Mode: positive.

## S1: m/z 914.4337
383.2796 54 C22H39O5+
336.0776 42
335.0742 999 C9H20O11P+
313.2740 22
261.0374 333 C6H14O9P+
243.0266 13
239.2371 29
173.0212 178 C3H10O6P+
163.0602 22
155.0104 13
145.0496 12
127.0392 26
120.0446 22
109.0285 35
ID: Ion formula probably C37H73NO22P+. tR 409 s.
Chance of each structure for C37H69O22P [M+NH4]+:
LPIM2(16:0/0:0), CCCCCCCCCCCCCCCC(=O)OCC(O)COP(=O)(O)OC1C(OC2OC(CO)C(O)C(O)C2O)C(O)C(O)C(O)C1OC1OC(CO)C(O)C(O)C1O 19%
none of these 81%

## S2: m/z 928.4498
401.2910 22
383.2797 86 C22H39O5+
336.0781 56
335.0743 999
313.2741 21
261.0374 353 C6H14O9P+
239.2372 47 C16H31O+
173.0213 224 C3H10O6P+
163.0603 23
155.0105 17
145.0499 12
127.0391 26
120.0446 119
109.0285 36
ID: Ion formula probably C38H75NO22P+. tR 409 s.
Chance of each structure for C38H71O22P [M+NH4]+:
LPIM2(17:0/0:0), CCCCCCCCCCCCCCCCC(=O)OCC(O)COP(=O)(O)OC1C(OC2OC(CO)C(O)C(O)C2O)C(O)C(O)C(O)C1OC1OC(CO)C(O)C(O)C1O 48%
none of these 52%

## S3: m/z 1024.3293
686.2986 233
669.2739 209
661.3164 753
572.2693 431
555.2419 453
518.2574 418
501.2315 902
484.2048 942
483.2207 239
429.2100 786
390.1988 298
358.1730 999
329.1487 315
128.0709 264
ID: Small ions: 128.0709 C6H10NO2+. No formula scored well. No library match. tR 368 s.

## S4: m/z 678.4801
537.4847 76
536.4764 114
291.2325 531 C19H31O2+
247.2060 244 C17H27O+
177.1125 249 C8H17O4+
165.0913 233 C10H13O2+
149.0962 146 C10H13O+
147.0807 136 C10H11O+
133.0861 999 C6H13O3+
131.0705 106 C6H11O3+
123.0806 173 C8H11O+
121.0651 178 C8H9O+
113.0598 77 C6H9O2+
111.0806 86 C7H11O+
ID: [M+NH4]+ of C35H64O11; a weak lead is CCCCCCCCCc1ccc(OCCOCCOCCOCCOCCOCCOCCOCCOCCOCCO)cc1 or something close to it. Likely class: Phenol ethers. tR 463 s.
Chance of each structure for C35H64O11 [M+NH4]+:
CCCCCCCCCc1ccc(OCCOCCOCCOCCOCCOCCOCCOCCOCCOCCO)cc1 34%
CC(C)CC(C)CC(C)c1ccc(OCCOCCOCCOCCOCCOCCOCCOCCOCCOCCO)cc1 6%
CCC(C)CCC(CC)c1ccc(OCCOCCOCCOCCOCCOCCOCCOCCOCCOCCO)cc1 6%
CCCCCCC(C)(C)c1ccc(OCCOCCOCCOCCOCCOCCOCCOCCOCCOCCO)cc1 4%
CC(C)CCCCCCc1ccc(OCCOCCOCCOCCOCCOCCOCCOCCOCCOCCO)cc1 3%
none of these 47%

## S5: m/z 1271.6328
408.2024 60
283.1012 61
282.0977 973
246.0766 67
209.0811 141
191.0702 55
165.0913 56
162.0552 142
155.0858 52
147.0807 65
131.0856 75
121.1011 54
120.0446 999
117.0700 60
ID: Small ions: 155.0858 C12H11+, 131.0856 C10H11+, 121.1011 C9H13+, 117.0700 C9H9+. No formula scored well. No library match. tR 311 s.

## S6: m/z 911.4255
397.2958 64 C23H41O5+
336.0777 46
335.0742 999 C9H20O11P+
328.2936 15
327.2898 117 C20H39O3+
262.0413 19
261.0374 512 C6H14O9P+
253.2528 23
173.0212 302 C3H10O6P+
163.0602 34
155.0107 32
145.0496 15
127.0392 32
109.0286 52 C6H5O2+
ID: Ion formula probably C38H72O22P+. tR 428 s.
Chance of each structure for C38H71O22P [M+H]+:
LPIM2(17:0/0:0), CCCCCCCCCCCCCCCCC(=O)OCC(O)COP(=O)(O)OC1C(OC2OC(CO)C(O)C(O)C2O)C(O)C(O)C(O)C1OC1OC(CO)C(O)C(O)C1O 44%
none of these 56%

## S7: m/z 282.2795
282.2797 999 C18H36NO+ (precursor)
265.2531 421 C18H33O+ (NH3 lost)
247.2424 553 C18H31+ (H2O + NH3 lost)
163.1485 193
149.1328 234 C11H17+
135.1170 344 C10H15+
123.1171 152 C9H15+
123.0806 163 C8H11O+
121.1014 260 C9H13+
114.0916 183 C6H12NO+
111.1171 263 C8H15+
111.0806 169 C7H11O+
109.1013 247 C8H13+
100.0759 127 C5H10NO+
ID: A weak lead: FA 18:1 amide, C18H35NO, [M+H]+. tR 498 s.

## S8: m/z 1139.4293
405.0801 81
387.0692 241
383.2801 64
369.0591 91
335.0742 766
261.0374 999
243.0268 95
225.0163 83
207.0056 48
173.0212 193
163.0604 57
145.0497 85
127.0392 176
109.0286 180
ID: Small ions: 127.0392 C6H7O3+, 109.0286 C6H5O2+. No formula scored well. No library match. tR 398 s.

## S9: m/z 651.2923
461.2665 22
326.2775 113
325.2742 999 C20H37O3+
291.0034 30
247.0579 25
234.9769 17
229.0475 31
211.0368 29
173.0212 34
155.0106 111 C3H8O5P+
135.1170 14
123.0805 23
121.1012 15
109.1013 14
ID: Ion formula probably C26H53O14P2+. tR 447 s.
Chance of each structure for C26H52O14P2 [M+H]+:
CCCCCCCC=CCCCCCCCC(=O)OCC(O)COP(=O)(O)OCC(O)COP(=O)(O)OCC(O)CO (in silico) 15%
none of these 85%

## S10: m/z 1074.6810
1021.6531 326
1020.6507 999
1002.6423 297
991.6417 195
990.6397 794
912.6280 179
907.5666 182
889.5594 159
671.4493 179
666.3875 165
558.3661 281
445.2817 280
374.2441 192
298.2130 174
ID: Losses from the precursor: 3 H2O to 1020.6507, C6H10O5 to 912.6280. No formula scored well. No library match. tR 344 s.

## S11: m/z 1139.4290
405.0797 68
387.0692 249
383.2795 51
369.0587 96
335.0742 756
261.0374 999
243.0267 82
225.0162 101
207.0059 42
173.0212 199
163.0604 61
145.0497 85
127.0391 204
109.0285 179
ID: Small ions: 127.0391 C6H7O3+, 109.0285 C6H5O2+. No formula scored well. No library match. tR 408 s.

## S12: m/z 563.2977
279.0980 14
266.0860 42
265.0823 600 C12H13N2O5+
247.0717 21
238.0909 67
237.0873 999 C11H13N2O4+
219.0769 17
209.0924 42 C10H13N2O3+
191.0816 18
182.0451 34
164.0345 182 C8H6NO3+
154.0499 14
136.0395 70 C7H6NO2+
ID: [M+H]+ of C29H42N2O9; a weak lead is CCCCCCCC1C(=O)OC(C)C(NC(=O)c2cccc(NC=O)c2O)C(=O)OC(C)C1OC(=O)CC(C)C or something close to it. Likely class: Benzene and substituted derivatives. tR 490 s.
Chance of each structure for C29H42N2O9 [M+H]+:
CCCCCCCC1C(=O)OC(C)C(NC(=O)c2cccc(NC=O)c2O)C(=O)OC(C)C1OC(=O)CC(C)C 19%
none of these 81%

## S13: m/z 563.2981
280.1013 84
279.0980 999 C13H15N2O5+
265.0823 326 C12H13N2O5+
261.0874 568 C13H13N2O4+
251.1030 119 C12H15N2O4+
238.0910 63
237.0873 948 C11H13N2O4+
233.0925 82 C12H13N2O3+
209.0924 125 C10H13N2O3+
196.0607 59 C9H10NO4+
178.0501 304 C9H8NO3+
164.0344 267 C8H6NO3+
160.0396 60 C9H6NO2+
136.0395 137 C7H6NO2+
ID: [M+H]+ of C29H42N2O9; a weak lead is CCCCCCCC1C(=O)OC(C)C(NC(=O)c2cccc(NC=O)c2O)C(=O)OC(C)C1OC(=O)CC(C)C or something close to it. Likely class: Benzene and substituted derivatives. tR 485 s.

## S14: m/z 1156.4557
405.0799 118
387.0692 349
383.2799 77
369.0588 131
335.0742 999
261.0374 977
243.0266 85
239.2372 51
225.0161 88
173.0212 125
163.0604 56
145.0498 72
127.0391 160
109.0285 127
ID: Small ions: 127.0391 C6H7O3+, 109.0285 C6H5O2+. No formula scored well. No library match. tR 405 s.

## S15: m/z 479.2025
266.0858 40
265.0823 466 C12H13N2O5+
247.0717 20
238.0909 63
237.0873 999 C11H13N2O4+
209.0924 17
191.0816 19
182.0451 23
164.0345 110 C8H6NO3+
154.0501 13
136.0395 55 C7H6NO2+
123.0805 26
115.0756 12
113.0599 32
ID: [M+H]+ of C23H30N2O9; a weak lead is Antimycin A6a, CCC1C(=O)OC(C)C(NC(=O)c2cccc(NC=O)c2O)C(=O)OC(C)C1OC(=O)C(C)C or something close to it. Likely class: Benzene and substituted derivatives. tR 431 s.
Chance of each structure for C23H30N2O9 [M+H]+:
Antimycin A6a, CCC1C(=O)OC(C)C(NC(=O)c2cccc(NC=O)c2O)C(=O)OC(C)C1OC(=O)C(C)C 15%
CCCC(=O)OC1C(C)OC(=O)C(NC(=O)c2cccc(NC=O)c2O)C(C)OC(=O)C1CC 10%
CC(C)CC(=O)OC1C(C)OC(=O)C(NC(=O)c2cccc(NC=O)c2O)C(C)OC(=O)C1C 4%
CCC1C(=O)OC(C)C(NC(=O)c2cccc(NC=O)c2O)C(=O)OC(C)C1CCCC(=O)O 4%
CCCCC1C(=O)OC(C)C(NC(=O)c2cccc(NC=O)c2O)C(=O)OC(C)C1OC(C)=O 3%
none of these 64%

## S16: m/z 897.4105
383.2795 49 C22H39O5+
336.0777 31
335.0742 999 C9H20O11P+
313.2741 45 C19H37O3+
261.0374 498 C6H14O9P+
243.0268 23
239.2371 35
173.0212 310 C3H10O6P+
163.0602 32
155.0107 27
127.0390 29
123.0807 18
113.0598 19
109.0286 46 C6H5O2+
ID: Ion formula probably C37H70O22P+. tR 417 s.
Chance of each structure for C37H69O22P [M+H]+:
LPIM2(16:0/0:0), CCCCCCCCCCCCCCCC(=O)OCC(O)COP(=O)(O)OC1C(OC2OC(CO)C(O)C(O)C2O)C(O)C(O)C(O)C1OC1OC(CO)C(O)C(O)C1O 37%
none of these 63%

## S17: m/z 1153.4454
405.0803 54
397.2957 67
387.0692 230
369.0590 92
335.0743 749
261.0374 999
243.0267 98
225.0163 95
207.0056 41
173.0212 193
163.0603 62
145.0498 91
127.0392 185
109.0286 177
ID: Small ions: 127.0392 C6H7O3+, 109.0286 C6H5O2+. No formula scored well. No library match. tR 421 s.

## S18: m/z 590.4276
335.2586 54
292.2361 103
291.2323 698 C19H31O2+
247.2060 317 C17H27O+
209.1178 117 C12H17O3+
191.1070 79 C12H15O2+
177.1125 225
165.0913 286 C10H13O2+
149.0962 55 C10H13O+
147.0806 84 C10H11O+
133.0861 999
131.0704 86 C6H11O3+
123.0806 94 C8H11O+
121.0651 193 C8H9O+
ID: [M+NH4]+ of C31H56O9; a weak lead is CCCCCCCCCc1ccc(OCCOCCOCCOCCOCCOCCOCCOCCO)cc1 or something close to it. tR 459 s.
Chance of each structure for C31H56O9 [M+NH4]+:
CCCCCCCCCc1ccc(OCCOCCOCCOCCOCCOCCOCCOCCO)cc1 32%
CCCCCCC(C)(C)c1ccc(OCCOCCOCCOCCOCCOCCOCCOCCO)cc1 6%
CCC(C)CCC(CC)c1ccc(OCCOCCOCCOCCOCCOCCOCCOCCO)cc1 4%
CCCCC(CCCC)c1ccc(OCCOCCOCCOCCOCCOCCOCCOCCO)cc1 4%
CCCCCC(C)(CC)c1ccc(OCCOCCOCCOCCOCCOCCOCCOCCO)cc1 3%
none of these 51%

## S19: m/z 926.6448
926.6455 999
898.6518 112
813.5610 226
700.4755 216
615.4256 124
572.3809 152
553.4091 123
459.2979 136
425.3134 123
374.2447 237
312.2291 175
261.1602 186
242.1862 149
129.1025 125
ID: Losses from the precursor: CO to 898.6518. Small ions: 129.1025 C6H13N2O+. No formula scored well. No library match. tR 368 s.

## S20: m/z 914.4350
401.2900 11
383.2806 41 C22H39O5+
336.0775 42
335.0743 999 C9H20O11P+
313.2744 31
261.0374 314 C6H14O9P+
239.2372 29
173.0212 172 C3H10O6P+
163.0604 16
155.0107 11
127.0391 19
123.0805 15
120.0445 23
109.0285 27
ID: Ion formula probably C37H73NO22P+. tR 416 s.
Chance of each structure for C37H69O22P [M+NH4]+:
LPIM2(16:0/0:0), CCCCCCCCCCCCCCCC(=O)OCC(O)COP(=O)(O)OC1C(OC2OC(CO)C(O)C(O)C2O)C(O)C(O)C(O)C1OC1OC(CO)C(O)C(O)C1O 19%
none of these 81%

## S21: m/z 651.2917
461.2671 16
326.2777 111
325.2743 999 C20H37O3+
291.0036 34
247.0578 34
234.9771 17
229.0479 36
211.0369 30
173.0213 30
155.0107 116 C3H8O5P+
135.1172 16
123.0806 23
121.1013 16
109.1013 18
ID: Ion formula probably C26H53O14P2+. tR 442 s.
Chance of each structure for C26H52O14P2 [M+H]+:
CCCCCCCC=CCCCCCCCC(=O)OCC(O)COP(=O)(O)OCC(O)COP(=O)(O)OCC(O)CO (in silico) 15%
none of these 85%

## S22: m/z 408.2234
171.1019 216 C9H15O3+
169.0862 329 C9H13O3+
155.1067 180 C9H15O2+
145.0497 185 C6H9O4+
131.0706 502 C6H11O3+
125.0599 259 C7H9O2+
123.0806 467 C8H11O+
121.1013 211 C9H13+
115.0756 852 C6H11O2+
113.0598 999 C6H9O2+
111.0805 267 C7H11O+
111.0444 235 C6H7O2+
109.0650 697 C7H9O+
101.0599 773 C5H9O2+
ID: C18H34NO9+; most likely C18H30O9 as [M+NH4]+. No structure assigned. tR 281 s.

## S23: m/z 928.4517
415.3066 18
397.2958 48 C23H41O5+
336.0778 52
335.0743 999
327.2893 14
262.0410 11
261.0374 300 C6H14O9P+
243.0273 11
173.0212 173 C3H10O6P+
163.0604 19
155.0106 13
127.0392 19
120.0445 28
109.0285 26
ID: Ion formula probably C38H75NO22P+. tR 424 s.
Chance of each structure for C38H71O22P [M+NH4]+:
LPIM2(17:0/0:0), CCCCCCCCCCCCCCCCC(=O)OCC(O)COP(=O)(O)OC1C(OC2OC(CO)C(O)C(O)C2O)C(O)C(O)C(O)C1OC1OC(CO)C(O)C(O)C1O 48%
none of these 52%

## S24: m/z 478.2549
478.2550 71 C20H42NNaO8P+ (precursor)
436.2159 106
435.2126 999 C18H37NaO8P+ (C2H5N lost)
418.2057 22
417.2019 198 C18H35NaO7P+ (C2H7NO lost)
355.2461 24
337.2361 14
176.9927 12
145.9979 14
123.0805 15
113.0599 13
ID: A weak lead: LPE 15:0;O, C20H42NO8P, [M+Na]+. tR 377 s.

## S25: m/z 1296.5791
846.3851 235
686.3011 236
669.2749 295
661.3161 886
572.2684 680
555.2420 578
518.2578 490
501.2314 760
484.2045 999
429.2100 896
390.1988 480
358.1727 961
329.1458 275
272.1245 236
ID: No formula scored well. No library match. tR 372 s.

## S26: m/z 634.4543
335.2587 59 C21H35O3+
292.2359 72
291.2323 627 C19H31O2+
247.2060 332 C17H27O+
209.1178 90 C12H17O3+
191.1073 60 C12H15O2+
177.1125 219 C8H17O4+
165.0914 195 C10H13O2+
147.0808 88 C10H11O+
133.0862 999 C6H13O3+
131.0704 100 C6H11O3+
123.0808 64 C8H11O+
121.0650 153 C8H9O+
113.0598 48 C6H9O2+
ID: [M+NH4]+ of C33H60O10; best candidate, uncertain: Nonoxynol-9, CCCCCCCCCc1ccc(OCCOCCOCCOCCOCCOCCOCCOCCOCCO)cc1. Likely class: Phenol ethers. tR 459 s.
Chance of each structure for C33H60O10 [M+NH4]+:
Nonoxynol-9, CCCCCCCCCc1ccc(OCCOCCOCCOCCOCCOCCOCCOCCOCCO)cc1 52%
CCC(C)CCC(CC)c1ccc(OCCOCCOCCOCCOCCOCCOCCOCCOCCO)cc1 7%
CCC(C)CC(C)(CC)c1ccc(OCCOCCOCCOCCOCCOCCOCCOCCOCCO)cc1 6%
CCCCCCC(C)(C)c1ccc(OCCOCCOCCOCCOCCOCCOCCOCCOCCO)cc1 5%
none of these 30%

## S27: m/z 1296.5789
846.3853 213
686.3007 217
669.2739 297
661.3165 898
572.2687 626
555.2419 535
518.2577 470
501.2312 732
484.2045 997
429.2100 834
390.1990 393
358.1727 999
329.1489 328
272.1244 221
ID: No formula scored well. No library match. tR 367 s.

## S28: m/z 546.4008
403.2335 164 C20H35O8+
335.2588 90
291.2323 661 C19H31O2+
247.2060 277 C17H27O+
237.0874 71
209.1176 248 C12H17O3+
177.1124 217
165.0913 419 C10H13O2+
149.0961 78 C10H13O+
147.0805 115 C10H11O+
133.0861 999
123.0806 143 C8H11O+
121.0650 324 C8H9O+
113.0600 76 C6H9O2+
ID: [M+NH4]+ of C29H52O8; a weak lead is CCCCCCCCCc1ccc(OCCOCCOCCOCCOCCOCCOCCO)cc1 or something close to it. tR 466 s.
Chance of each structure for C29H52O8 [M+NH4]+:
CCCCCCCCCc1ccc(OCCOCCOCCOCCOCCOCCOCCO)cc1 21%
CCCCCCC(C)(C)c1ccc(OCCOCCOCCOCCOCCOCCOCCO)cc1 17%
none of these 62%

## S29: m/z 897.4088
383.2801 50 C22H39O5+
336.0775 40
335.0742 999 C9H20O11P+
313.2737 21
262.0408 19
261.0374 471 C6H14O9P+
243.0268 13
173.0212 317 C3H10O6P+
163.0601 36
155.0105 22
145.0499 19
127.0391 40 C6H7O3+
120.0446 14
109.0285 50 C6H5O2+
ID: Ion formula probably C37H70O22P+. tR 407 s.
Chance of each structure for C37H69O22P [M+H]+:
LPIM2(16:0/0:0), CCCCCCCCCCCCCCCC(=O)OCC(O)COP(=O)(O)OC1C(OC2OC(CO)C(O)C(O)C2O)C(O)C(O)C(O)C1OC1OC(CO)C(O)C(O)C1O 37%
none of these 63%

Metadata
Sample origin: Streptomyces sp.
Mass spectrometer: Q Exactive
Study design: Culture extracts of about 100 Streptomyces strains grown on ISP-2 agar medium were profiled by untargeted LC-MS/MS to expand public MS/MS data on actinomycete natural products. The design is a survey of many strains, with no treatment comparison.
Preparation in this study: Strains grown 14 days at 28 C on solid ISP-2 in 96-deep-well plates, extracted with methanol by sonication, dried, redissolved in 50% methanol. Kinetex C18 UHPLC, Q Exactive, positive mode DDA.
Sample metadata: material: culture extract; method: C18 reversed phase, positive mode DDA, Q Exactive; medium: ISP-2 agar; extract: methanol; time: 14 days
Data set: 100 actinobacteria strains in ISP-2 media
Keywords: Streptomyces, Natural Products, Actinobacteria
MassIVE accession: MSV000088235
